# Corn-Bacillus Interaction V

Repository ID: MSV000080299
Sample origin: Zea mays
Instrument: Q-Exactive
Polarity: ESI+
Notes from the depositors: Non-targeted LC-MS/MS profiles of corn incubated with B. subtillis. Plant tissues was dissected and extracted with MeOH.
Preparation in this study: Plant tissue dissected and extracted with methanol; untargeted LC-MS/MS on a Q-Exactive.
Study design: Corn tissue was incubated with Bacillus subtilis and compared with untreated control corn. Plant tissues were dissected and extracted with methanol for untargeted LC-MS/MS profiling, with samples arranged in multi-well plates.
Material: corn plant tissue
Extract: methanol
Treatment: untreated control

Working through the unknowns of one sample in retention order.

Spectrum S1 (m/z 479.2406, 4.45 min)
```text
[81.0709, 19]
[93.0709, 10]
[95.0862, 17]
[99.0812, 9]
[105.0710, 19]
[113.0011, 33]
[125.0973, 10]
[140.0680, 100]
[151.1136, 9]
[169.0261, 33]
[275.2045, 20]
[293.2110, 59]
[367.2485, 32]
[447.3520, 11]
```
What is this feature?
Fragments with one fitting formula: 99.0812 C6H11O+, 95.0862 C7H11+, 93.0709 C7H9+, 81.0709 C6H9+. Formula: undetermined. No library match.

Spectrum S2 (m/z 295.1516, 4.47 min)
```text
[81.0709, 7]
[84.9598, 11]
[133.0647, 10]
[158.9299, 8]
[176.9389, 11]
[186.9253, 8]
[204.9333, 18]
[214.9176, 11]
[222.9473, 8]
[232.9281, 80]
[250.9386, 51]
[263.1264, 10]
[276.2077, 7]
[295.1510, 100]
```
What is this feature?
Ion C14H24NaO5+, likely [M+Na]+ of C14H24O5; structure open. Much of the strong signal is not assigned to this ion.

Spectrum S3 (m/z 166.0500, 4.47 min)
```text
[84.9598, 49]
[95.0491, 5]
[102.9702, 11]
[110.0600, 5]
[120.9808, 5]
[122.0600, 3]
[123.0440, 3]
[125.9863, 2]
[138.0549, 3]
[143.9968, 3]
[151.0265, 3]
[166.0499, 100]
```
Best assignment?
Likely calcium adduct ion: CaC2H12N3O3+. Confidence 0.59.

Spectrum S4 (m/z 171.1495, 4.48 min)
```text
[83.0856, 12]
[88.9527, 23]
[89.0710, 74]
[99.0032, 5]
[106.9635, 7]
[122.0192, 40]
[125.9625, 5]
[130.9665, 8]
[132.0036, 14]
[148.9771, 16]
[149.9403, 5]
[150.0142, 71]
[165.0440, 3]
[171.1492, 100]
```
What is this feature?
Tentative composition C9H19N2O+. This spectrum alone may not be enough to confirm it.

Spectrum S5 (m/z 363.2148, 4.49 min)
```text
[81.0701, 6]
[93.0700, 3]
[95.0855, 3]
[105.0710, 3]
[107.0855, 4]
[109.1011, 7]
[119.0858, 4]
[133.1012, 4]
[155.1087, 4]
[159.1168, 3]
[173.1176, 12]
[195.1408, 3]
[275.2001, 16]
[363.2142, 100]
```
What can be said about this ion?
Ion C19H32NaO5+, likely [M+Na]+ of C19H32O5; structure open. This scan alone may not settle the call. Confidence 0.77.
Assigned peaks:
363.2142 = C19H32NaO5+ (precursor)
275.2001 = C18H27O2+ (CH5NaO3 lost)
173.1176 = C9H17O3+
159.1168 = C12H15+
133.1012 = C10H13+
119.0858 = C9H11+
109.1011 = C8H13+
107.0855 = C8H11+
95.0855 = C7H11+
93.0700 = C7H9+
81.0701 = C6H9+

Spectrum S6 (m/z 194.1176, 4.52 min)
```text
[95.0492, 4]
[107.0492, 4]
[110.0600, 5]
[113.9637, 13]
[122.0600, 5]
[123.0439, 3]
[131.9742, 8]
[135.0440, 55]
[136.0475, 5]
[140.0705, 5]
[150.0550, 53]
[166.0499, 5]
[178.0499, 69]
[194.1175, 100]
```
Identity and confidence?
Ion C11H16NO2+, likely [M+H]+ of C11H15NO2; structure open. Confidence 0.73.
Assigned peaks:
194.1175 = C11H16NO2+ (precursor)
150.0550 = C8H8NO2+ (C3H8 lost)
140.0705 = C7H10NO2+ (C4H6 lost)
135.0440 = C8H7O2+ (C3H9N lost)
123.0439 = C7H7O2+ (C4H9N lost)
122.0600 = C7H8NO+ (C4H8O lost)
110.0600 = C6H8NO+ (C5H8O lost)
107.0492 = C7H7O+ (C4H9NO lost)
95.0492 = C6H7O+ (C5H9NO lost)

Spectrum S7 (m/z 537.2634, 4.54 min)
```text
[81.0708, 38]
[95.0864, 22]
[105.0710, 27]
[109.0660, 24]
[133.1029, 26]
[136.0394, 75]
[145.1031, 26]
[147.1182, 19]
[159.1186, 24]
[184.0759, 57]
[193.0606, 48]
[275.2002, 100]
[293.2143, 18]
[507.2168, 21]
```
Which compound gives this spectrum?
Fragments with one fitting formula: 95.0864 C7H11+, 81.0708 C6H9+. Formula: undetermined. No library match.

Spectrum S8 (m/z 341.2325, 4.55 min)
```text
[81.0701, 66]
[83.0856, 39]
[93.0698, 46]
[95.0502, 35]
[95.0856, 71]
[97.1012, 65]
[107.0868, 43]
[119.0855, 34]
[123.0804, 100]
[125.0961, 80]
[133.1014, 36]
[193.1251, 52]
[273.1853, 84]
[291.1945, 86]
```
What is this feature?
A weak lead: FA 18:3;O3 methyl ester, C19H32O5, [M+H]+. Confidence 0.55.
Assigned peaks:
291.1945 = C18H27O3+ (CH6O2 lost)
273.1853 = C18H25O2+ (CH8O3 lost)
133.1014 = C10H13+
125.0961 = C8H13O+
123.0804 = C8H11O+
119.0855 = C9H11+
97.1012 = C7H13+
95.0856 = C7H11+
95.0502 = C6H7O+
93.0698 = C7H9+
83.0856 = C6H11+
81.0701 = C6H9+

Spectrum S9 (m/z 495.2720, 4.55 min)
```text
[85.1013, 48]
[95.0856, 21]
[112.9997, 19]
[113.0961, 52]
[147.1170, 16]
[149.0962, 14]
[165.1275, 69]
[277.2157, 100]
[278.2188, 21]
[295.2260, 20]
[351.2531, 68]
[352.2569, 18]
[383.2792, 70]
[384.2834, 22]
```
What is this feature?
Fragments with one fitting formula: 147.1170 C11H15+, 95.0856 C7H11+, 85.1013 C6H13+. Formula: undetermined. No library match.

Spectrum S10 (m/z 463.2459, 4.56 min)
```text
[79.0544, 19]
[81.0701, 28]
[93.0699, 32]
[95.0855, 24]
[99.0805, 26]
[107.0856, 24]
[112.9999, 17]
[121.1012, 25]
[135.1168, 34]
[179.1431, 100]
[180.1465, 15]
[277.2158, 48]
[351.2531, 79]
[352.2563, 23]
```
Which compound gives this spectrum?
Fragments with one fitting formula: 135.1168 C10H15+, 121.1012 C9H13+, 107.0856 C8H11+, 95.0855 C7H11+, 93.0699 C7H9+, 81.0701 C6H9+, 79.0544 C6H7+. Formula: undetermined. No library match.

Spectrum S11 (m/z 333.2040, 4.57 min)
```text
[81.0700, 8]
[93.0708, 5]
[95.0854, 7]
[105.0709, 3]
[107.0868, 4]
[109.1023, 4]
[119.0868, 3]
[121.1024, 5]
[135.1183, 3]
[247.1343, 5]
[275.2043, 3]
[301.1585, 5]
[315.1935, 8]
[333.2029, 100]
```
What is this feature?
Ion C18H30NaO4+, likely [M+Na]+ of C18H30O4; structure open.

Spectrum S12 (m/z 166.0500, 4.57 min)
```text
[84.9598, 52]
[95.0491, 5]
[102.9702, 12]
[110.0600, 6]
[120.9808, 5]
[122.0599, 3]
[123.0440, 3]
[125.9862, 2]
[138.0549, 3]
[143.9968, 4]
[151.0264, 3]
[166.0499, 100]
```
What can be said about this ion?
Likely calcium adduct ion: CaC2H12N3O3+. Confidence 0.59.

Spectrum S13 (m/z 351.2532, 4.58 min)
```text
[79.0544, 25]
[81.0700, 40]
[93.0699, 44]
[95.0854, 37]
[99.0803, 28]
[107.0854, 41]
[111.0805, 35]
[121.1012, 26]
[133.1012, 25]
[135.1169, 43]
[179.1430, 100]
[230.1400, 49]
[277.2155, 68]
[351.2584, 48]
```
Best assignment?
Ion C21H35O4+, likely [M+H]+ of C21H34O4; structure open. This scan alone may not settle the call. Confidence 0.71.
Assigned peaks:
277.2155 = C18H29O2+ (C3H6O2 lost)
179.1430 = C12H19O+
135.1169 = C10H15+
133.1012 = C10H13+
121.1012 = C9H13+
111.0805 = C7H11O+
107.0854 = C8H11+
99.0803 = C6H11O+
95.0854 = C7H11+
93.0699 = C7H9+
81.0700 = C6H9+
79.0544 = C6H7+

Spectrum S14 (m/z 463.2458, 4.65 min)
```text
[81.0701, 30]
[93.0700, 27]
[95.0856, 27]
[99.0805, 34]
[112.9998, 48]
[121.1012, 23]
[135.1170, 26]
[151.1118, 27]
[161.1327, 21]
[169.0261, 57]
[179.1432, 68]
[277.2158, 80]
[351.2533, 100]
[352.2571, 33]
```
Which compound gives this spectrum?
Candidate ion formulas, none certain: C22H40O8P+ 0.51. If right, neutral C22H39O8P, [M+H]+. If C22H40O8P+: fragment formulas: 351.2533 C21H35O4+, 277.2158 C18H29O2+, 179.1432 C12H19O+, 169.0261 C4H10O5P+, 161.1327 C12H17+, 151.1118 C10H15O+, 135.1170 C10H15+, 121.1012 C9H13+, 112.9998 CH6O4P+, 99.0805 C6H11O+, 95.0856 C7H11+, 93.0700 C7H9+, 81.0701 C6H9+. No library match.

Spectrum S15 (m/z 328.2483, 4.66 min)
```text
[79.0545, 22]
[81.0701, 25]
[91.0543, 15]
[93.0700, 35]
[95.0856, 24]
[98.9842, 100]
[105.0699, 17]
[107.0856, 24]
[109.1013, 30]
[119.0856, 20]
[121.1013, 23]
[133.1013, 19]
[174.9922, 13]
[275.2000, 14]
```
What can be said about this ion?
Ion C18H34NO4+, likely [M+NH4]+ of C18H30O4; structure open. Confidence 0.94.
Assigned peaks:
275.2000 = C18H27O2+ (2 H2O + NH3 lost)
133.1013 = C10H13+
121.1013 = C9H13+
119.0856 = C9H11+
109.1013 = C8H13+
107.0856 = C8H11+
105.0699 = C8H9+
95.0856 = C7H11+
93.0700 = C7H9+
91.0543 = C7H7+
81.0701 = C6H9+
79.0545 = C6H7+

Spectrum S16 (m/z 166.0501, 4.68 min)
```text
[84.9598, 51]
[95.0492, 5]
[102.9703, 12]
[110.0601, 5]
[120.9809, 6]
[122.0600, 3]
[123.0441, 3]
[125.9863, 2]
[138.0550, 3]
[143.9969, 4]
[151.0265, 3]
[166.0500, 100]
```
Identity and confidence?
Likely calcium adduct ion: CaC2H12N3O3+. Confidence 0.59.

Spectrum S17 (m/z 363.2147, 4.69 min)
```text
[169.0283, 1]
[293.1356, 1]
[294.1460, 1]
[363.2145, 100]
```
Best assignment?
Ion C19H32NaO5+, likely [M+Na]+ of C19H32O5; structure open. This scan alone may not settle the call. Confidence 0.71.
Assigned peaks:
363.2145 = C19H32NaO5+ (precursor)
293.1356 = C14H22NaO5+ (C5H10 lost)

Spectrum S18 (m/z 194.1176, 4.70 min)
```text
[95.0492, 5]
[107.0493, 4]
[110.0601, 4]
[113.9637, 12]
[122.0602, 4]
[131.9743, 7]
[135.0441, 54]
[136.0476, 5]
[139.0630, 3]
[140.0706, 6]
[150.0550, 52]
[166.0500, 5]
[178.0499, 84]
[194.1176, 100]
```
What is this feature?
Ion formula C11H16NO2+; adduct and structure open. Confidence 0.97.
Assigned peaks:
194.1176 = C11H16NO2+ (precursor)
150.0550 = C8H8NO2+ (C3H8 lost)
140.0706 = C7H10NO2+ (C4H6 lost)
135.0441 = C8H7O2+ (C3H9N lost)
122.0602 = C7H8NO+ (C4H8O lost)
110.0601 = C6H8NO+ (C5H8O lost)
107.0493 = C7H7O+ (C4H9NO lost)
95.0492 = C6H7O+ (C5H9NO lost)

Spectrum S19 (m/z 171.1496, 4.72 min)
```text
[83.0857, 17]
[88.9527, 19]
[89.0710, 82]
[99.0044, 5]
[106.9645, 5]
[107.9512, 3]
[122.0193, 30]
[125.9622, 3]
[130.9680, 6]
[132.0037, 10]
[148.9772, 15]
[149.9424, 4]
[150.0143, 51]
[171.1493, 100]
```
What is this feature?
Tentative composition C9H19N2O+. This scan alone may not settle the call.

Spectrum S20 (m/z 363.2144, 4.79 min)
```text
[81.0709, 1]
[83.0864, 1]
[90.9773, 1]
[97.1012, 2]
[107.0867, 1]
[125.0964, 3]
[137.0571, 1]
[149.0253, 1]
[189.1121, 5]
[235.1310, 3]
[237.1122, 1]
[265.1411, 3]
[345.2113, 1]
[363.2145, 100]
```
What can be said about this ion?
Tentative composition C19H32NaO5+. Confidence 0.74.
Assigned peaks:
363.2145 = C19H32NaO5+ (precursor)
265.1411 = C13H22NaO4+ (C6H10O lost)
237.1122 = C13H17O4+
235.1310 = C12H20NaO3+
189.1121 = C9H17O4+
137.0571 = C6H10NaO2+
125.0964 = C8H13O+
97.1012 = C7H13+
83.0864 = C6H11+
81.0709 = C6H9+

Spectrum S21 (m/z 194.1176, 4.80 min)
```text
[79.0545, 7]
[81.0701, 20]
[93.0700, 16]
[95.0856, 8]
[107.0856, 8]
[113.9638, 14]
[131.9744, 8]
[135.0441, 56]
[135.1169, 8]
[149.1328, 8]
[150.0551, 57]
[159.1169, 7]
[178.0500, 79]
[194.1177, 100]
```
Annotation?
Ion formula C11H16NO2+; adduct and structure open. Confidence 0.97.
Assigned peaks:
194.1177 = C11H16NO2+ (precursor)
150.0551 = C8H8NO2+ (C3H8 lost)
135.1169 = C10H15+ (CHNO2 lost)
135.0441 = C8H7O2+ (C3H9N lost)
107.0856 = C8H11+ (C3H5NO2 lost)
95.0856 = C7H11+ (C4H5NO2 lost)
93.0700 = C7H9+
81.0701 = C6H9+
79.0545 = C6H7+

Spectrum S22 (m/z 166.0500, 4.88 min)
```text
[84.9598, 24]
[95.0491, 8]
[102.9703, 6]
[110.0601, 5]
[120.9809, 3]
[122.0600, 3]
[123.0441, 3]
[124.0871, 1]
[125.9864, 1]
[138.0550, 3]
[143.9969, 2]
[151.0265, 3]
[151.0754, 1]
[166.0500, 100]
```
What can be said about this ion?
Likely calcium adduct ion: CaC2H12N3O3+. Confidence 0.59.

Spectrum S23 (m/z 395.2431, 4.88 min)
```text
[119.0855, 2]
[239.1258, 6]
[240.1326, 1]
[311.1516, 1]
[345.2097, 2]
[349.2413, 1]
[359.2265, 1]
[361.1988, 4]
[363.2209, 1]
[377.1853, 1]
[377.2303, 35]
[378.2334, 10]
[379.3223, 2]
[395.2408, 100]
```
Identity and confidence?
Tentative composition C20H36NaO6+. Confidence 0.51.
Structure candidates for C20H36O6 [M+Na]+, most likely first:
0.06 13,14-Dihydro-19R-hydroxy-PGE1, CC(O)CCCC(O)CCC1C(O)CC(=O)C1CCCCCCC(=O)O
0.04 TXB1, CCCCCC(O)C=CC1OC(O)CC(O)C1CCCCCCC(=O)O
0.90 none of these
Assigned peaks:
395.2408 = C20H36NaO6+ (precursor)
377.2303 = C20H34NaO5+ (H2O lost)
239.1258 = C11H20NaO4+
119.0855 = C9H11+

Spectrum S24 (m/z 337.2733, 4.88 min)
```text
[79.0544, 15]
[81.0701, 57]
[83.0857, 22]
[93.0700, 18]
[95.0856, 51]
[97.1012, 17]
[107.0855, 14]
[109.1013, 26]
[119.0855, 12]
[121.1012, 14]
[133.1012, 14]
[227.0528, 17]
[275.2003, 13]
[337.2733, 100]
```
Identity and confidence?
A weak lead: MG 18:2, C21H38O4, [M+H-H2O]+. Confidence 0.57.
Assigned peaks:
337.2733 = C21H37O3+ (precursor)
275.2003 = C18H27O2+ (C3H10O lost)
133.1012 = C10H13+
121.1012 = C9H13+
119.0855 = C9H11+
109.1013 = C8H13+
107.0855 = C8H11+
97.1012 = C7H13+
95.0856 = C7H11+
93.0700 = C7H9+
83.0857 = C6H11+
81.0701 = C6H9+
79.0544 = C6H7+

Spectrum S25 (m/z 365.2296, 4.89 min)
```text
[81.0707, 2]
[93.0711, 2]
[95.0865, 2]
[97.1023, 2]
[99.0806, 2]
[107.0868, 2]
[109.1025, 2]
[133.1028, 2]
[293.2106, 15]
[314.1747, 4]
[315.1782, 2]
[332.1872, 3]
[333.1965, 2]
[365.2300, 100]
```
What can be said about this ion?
Ion C19H34NaO5+, likely [M+Na]+ of C19H34O5; structure open. This ion alone may not settle the call. Confidence 0.87.
Assigned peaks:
365.2300 = C19H34NaO5+ (precursor)
99.0806 = C6H11O+
95.0865 = C7H11+
81.0707 = C6H9+

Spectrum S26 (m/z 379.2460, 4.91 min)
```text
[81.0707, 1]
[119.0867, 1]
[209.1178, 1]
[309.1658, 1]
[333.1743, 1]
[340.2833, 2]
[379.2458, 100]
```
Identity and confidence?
Tentative composition C20H36NaO5+. This ion alone may not settle the call.

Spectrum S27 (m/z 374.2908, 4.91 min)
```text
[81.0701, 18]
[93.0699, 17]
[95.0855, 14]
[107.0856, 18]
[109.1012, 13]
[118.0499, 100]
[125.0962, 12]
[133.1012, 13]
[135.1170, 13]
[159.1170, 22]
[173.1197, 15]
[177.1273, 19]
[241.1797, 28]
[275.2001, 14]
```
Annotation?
Tentative composition C20H40NO5+. This scan alone may not settle the call. Confidence 0.88.
Assigned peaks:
275.2001 = C18H27O2+ (C2H13NO3 lost)
241.1797 = C14H25O3+
177.1273 = C12H17O+
173.1197 = C12H15N+•
159.1170 = C12H15+
135.1170 = C10H15+
133.1012 = C10H13+
125.0962 = C8H13O+
109.1012 = C8H13+
107.0856 = C8H11+
95.0855 = C7H11+
93.0699 = C7H9+
81.0701 = C6H9+

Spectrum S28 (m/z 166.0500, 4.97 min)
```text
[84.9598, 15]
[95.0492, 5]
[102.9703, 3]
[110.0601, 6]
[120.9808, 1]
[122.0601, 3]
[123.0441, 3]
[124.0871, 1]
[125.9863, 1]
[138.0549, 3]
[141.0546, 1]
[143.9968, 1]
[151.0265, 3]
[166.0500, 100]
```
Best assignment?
Likely calcium adduct ion: CaC2H12N3O3+. Confidence 0.59.

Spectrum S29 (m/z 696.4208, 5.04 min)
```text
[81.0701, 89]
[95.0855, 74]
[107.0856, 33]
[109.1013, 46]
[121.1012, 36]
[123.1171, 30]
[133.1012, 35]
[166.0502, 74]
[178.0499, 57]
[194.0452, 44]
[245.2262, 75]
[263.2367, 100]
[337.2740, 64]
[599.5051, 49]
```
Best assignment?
Fragments with one fitting formula: 133.1012 C10H13+, 123.1171 C9H15+, 121.1012 C9H13+, 109.1013 C8H13+, 107.0856 C8H11+, 95.0855 C7H11+, 81.0701 C6H9+. Formula: undetermined. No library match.
